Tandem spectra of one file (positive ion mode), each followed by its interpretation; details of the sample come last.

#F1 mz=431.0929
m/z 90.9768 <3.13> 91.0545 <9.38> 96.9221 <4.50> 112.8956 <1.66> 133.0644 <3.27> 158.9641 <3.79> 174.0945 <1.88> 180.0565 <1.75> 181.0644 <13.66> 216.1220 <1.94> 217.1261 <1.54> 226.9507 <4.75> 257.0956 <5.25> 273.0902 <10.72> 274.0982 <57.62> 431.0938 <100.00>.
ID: By mass alone: 133.0644 C9H9O+, 91.0545 C7H7+. Retention time: 61 s. CE 25.

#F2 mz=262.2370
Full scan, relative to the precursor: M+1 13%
m/z 122.0810 <2.02>(C4H12NO3+) 200.2004 <5.57>(C12H26NO+ loss of C2H6O2) 214.2160 <6.57>(C13H28NO+ loss of CH4O2) 244.2274 <1.04>(C14H30NO2+ loss of H2O) 262.2370 <100.00>(C14H32NO3+ precursor).
ID: Ion C14H32NO3+, likely [M+H]+ of C14H31NO3; structure open. This scan alone may not settle the call. Retention time: 61 s. CE 25.
Ranked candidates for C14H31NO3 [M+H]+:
- 44% N,N-bis(2-hydroxyethyl)decan-1-amine oxide, CCCCCCCCCC[N+]([O-])(CCO)CCO
- 56% not listed

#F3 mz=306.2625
m/z 86.0602 <0.68>(C4H8NO+) 90.9769 <1.49> 91.0545 <6.26>(C7H7+) 112.8955 <0.61> 166.1075 <1.16>(C6H16NO4+) 176.0657 <2.58> 180.0030 <1.59> 200.2007 <2.23>(C12H26NO+) 214.2161 <4.75>(C13H28NO+ loss of C3H8O3) 244.2268 <5.21>(C14H30NO2+ loss of C2H6O2) 258.2421 <1.80>(C15H32NO2+ loss of CH4O2) 288.1966 <0.66> 288.2542 <0.84>(C16H34NO3+ loss of H2O) 289.2158 <0.87> 306.2628 <100.00>(C16H36NO4+ precursor).
ID: Ion C16H36NO4+, likely [M+H]+ of C16H35NO4; structure open. This scan alone may not settle the call. Retention time: 61 s. CE 25.
Ranked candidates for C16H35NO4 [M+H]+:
- 21% 2-[2-[2-(2-hydroxyethoxy)ethyl-octylamino]ethoxy]ethanol, CCCCCCCCN(CCOCCO)CCOCCO
- 8% OCCCCCCCCCCN(CCO)CCOCCO (in silico)
- 71% not listed

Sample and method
Organism: Homo sapiens
MS platform: ABI Sciex 6600 TripleTOF
Study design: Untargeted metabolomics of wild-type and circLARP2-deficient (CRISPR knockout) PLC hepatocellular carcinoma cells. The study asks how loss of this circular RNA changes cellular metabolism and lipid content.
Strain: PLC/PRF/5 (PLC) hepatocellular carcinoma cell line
Genotype: wild type
Material: Cultured cells
Sample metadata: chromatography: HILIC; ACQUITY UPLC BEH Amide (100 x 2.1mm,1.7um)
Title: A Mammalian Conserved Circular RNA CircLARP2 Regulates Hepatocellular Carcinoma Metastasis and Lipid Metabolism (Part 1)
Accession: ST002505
